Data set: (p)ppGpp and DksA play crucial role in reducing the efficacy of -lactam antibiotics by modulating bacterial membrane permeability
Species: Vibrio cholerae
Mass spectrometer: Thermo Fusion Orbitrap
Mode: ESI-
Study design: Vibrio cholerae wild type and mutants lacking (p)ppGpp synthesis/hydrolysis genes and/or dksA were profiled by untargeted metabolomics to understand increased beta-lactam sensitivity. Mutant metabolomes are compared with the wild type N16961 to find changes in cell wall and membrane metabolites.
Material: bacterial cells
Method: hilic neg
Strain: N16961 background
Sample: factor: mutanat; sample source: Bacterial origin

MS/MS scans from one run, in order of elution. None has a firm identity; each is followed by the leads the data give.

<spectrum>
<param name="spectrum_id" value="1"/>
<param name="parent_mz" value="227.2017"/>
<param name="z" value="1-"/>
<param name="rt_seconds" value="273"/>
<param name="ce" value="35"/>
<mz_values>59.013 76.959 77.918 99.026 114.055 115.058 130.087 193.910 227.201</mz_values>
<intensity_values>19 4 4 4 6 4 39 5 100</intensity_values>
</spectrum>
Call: Ion C14H27O2-, likely [M-H]- of C14H28O2; structure open.

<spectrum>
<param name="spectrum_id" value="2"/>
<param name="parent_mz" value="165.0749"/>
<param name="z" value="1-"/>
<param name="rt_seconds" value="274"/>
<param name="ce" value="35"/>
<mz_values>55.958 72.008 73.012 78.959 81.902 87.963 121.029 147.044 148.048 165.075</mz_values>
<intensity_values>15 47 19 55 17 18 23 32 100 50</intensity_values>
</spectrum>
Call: Composition C9H10NO2-; not identified further. What was isolated is the M+1 isotope of that ion.

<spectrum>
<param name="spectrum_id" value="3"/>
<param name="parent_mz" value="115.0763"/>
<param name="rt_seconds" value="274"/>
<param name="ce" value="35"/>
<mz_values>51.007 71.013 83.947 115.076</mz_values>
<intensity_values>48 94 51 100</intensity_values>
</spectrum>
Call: Ion C6H11O2-, likely [M-H]- of C6H12O2; structure open.

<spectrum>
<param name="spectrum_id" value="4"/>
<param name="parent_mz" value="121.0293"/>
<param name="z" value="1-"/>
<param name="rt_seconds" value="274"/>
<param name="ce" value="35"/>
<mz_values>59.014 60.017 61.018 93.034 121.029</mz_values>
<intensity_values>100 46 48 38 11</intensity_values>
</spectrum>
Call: Ion C7H5O2-, likely [M-H]- of C7H6O2; structure open.

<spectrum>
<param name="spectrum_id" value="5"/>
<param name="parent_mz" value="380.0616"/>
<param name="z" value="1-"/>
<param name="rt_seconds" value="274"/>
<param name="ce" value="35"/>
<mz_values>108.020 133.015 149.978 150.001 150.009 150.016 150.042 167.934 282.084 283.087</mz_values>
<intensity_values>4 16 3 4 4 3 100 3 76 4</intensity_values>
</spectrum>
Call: Mass differences fit H3PO4 to 282.084.

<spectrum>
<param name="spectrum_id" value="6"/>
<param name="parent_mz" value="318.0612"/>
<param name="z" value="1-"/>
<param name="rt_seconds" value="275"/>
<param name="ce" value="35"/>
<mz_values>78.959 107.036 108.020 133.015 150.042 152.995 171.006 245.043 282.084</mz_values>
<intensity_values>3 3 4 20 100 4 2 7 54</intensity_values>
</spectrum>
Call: Likely Guanosine, Nc1nc2c(ncn2C2OC(CO)C(O)C2O)c(=O)[nH]1 (C10H13N5O5, [M+Cl]-). Likely class: Purine nucleosides. (p = 0.87).
Chance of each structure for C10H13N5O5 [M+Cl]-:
  Guanosine, Nc1nc2c(ncn2C2OC(CO)C(O)C2O)c(=O)[nH]1: 87%
  other: 13%
Assigned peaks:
  108.020 C4H2N3O-
  150.042 C5H4N5O- (piece *n1cnc2c(=O)[nH]c(N)nc21)
  152.995 C4H6ClO4- (C6H7N5O lost)
  282.084 C10H12N5O5- (HCl lost)

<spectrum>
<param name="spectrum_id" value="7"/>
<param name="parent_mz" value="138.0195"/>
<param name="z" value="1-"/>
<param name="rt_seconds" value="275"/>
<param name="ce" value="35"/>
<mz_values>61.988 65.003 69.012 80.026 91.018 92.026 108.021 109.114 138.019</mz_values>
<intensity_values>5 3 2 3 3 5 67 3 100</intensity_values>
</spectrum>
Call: Ion C6H4NO3-, likely [M-H]- of C6H5NO3; structure open.

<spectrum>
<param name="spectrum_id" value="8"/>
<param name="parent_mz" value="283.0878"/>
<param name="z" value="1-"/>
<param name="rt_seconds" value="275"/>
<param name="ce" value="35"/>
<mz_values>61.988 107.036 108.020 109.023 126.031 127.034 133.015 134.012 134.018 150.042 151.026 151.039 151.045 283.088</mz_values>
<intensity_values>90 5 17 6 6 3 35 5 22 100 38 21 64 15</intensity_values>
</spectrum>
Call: Composition C10H12N5O5-; not identified further. What was isolated is the M+1 isotope of that ion. (p = 0.97)

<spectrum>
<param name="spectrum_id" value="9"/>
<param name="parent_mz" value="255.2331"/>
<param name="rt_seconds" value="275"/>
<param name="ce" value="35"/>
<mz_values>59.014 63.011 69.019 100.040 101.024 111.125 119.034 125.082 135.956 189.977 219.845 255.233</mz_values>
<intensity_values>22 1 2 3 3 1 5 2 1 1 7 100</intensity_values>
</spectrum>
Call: Ion C16H31O2-, likely [M-H]- of C16H32O2; structure open. (p = 0.76).
Assigned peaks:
  59.014 C2H3O2- (C14H28 lost)
  255.233 C16H31O2- precursor

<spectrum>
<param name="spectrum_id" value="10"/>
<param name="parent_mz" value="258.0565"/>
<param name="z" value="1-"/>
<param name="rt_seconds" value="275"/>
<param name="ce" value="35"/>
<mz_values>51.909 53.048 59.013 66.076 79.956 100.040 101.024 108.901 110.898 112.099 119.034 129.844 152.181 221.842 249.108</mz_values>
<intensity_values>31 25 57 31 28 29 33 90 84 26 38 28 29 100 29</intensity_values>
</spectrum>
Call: Composition C8H15ClNO6-; not identified further. What was isolated is the M+2 isotope of that ion.

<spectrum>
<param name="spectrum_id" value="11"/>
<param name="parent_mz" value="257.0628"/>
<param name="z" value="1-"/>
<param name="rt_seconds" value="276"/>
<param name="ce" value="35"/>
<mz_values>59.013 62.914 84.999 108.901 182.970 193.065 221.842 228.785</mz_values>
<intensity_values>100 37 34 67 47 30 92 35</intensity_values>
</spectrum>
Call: Composition C8H15ClNO6-; not identified further. What was isolated is the M+1 isotope of that ion.

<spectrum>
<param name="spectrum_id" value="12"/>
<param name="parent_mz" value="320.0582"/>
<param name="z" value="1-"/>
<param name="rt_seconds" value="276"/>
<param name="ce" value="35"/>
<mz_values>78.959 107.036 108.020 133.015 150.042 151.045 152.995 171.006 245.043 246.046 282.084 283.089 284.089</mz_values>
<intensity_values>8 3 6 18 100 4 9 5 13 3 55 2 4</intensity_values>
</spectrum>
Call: Likely Guanosine, Nc1nc2c(ncn2C2OC(CO)C(O)C2O)c(=O)[nH]1 (C10H13N5O5, [M+Cl]-). What was isolated is the M+2 isotope of that ion. (p = 0.80)

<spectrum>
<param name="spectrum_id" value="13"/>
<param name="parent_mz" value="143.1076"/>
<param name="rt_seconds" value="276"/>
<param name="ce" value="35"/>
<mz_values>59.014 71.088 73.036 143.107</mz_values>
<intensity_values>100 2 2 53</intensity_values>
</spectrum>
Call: Ion C8H15O2-, likely [M-H]- of C8H16O2; structure open. (p = 0.77).
Chance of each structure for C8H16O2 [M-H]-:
  Hexyl acetate, CCCCCCOC(C)=O: 25%
  other: 75%
Assigned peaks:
  59.014 C2H3O2- (C6H12 lost)
  143.107 C8H15O2- precursor

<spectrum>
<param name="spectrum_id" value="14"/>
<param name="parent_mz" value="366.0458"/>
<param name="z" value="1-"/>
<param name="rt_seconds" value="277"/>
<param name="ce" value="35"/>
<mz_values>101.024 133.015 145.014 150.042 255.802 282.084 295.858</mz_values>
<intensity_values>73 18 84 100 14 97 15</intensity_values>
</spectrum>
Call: Unassigned.

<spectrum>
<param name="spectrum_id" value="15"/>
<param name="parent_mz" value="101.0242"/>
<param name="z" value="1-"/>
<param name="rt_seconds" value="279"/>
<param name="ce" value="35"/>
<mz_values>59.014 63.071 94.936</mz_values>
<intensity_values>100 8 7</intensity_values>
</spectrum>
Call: Tentative composition C4H5O3-. (p = 0.89).
Chance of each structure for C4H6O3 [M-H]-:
  Acetic anhydride, CC(=O)OC(C)=O: 15%
  other: 85%
Assigned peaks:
  59.014 C2H3O2- (C2H2O lost)

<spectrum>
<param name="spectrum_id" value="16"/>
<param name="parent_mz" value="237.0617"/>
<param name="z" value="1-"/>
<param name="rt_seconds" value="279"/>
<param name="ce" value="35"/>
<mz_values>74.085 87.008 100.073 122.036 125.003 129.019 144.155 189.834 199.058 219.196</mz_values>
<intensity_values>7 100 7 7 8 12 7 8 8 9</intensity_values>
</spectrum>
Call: Ion C8H13O8-, likely [M-H]- of C8H14O8; structure open. (p = 0.76).
Chance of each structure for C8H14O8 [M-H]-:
  3-Deoxy-manno-oct-2-ulosonic acid, O=C(O)C1(O)CC(O)C(O)C(C(O)CO)O1: 30%
  O=C(O)C(=O)CC(O)C(O)C(O)C(O)CO: 19%
  1,2,3,6,7,8-hexahydroxyoctane-4,5-dione, O=C(C(=O)C(O)C(O)CO)C(O)C(O)CO: 5%
  other: 46%
Assigned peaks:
  87.008 C3H3O3- (C5H10O5 lost)
  129.019 C5H5O4- (C3H8O4 lost)
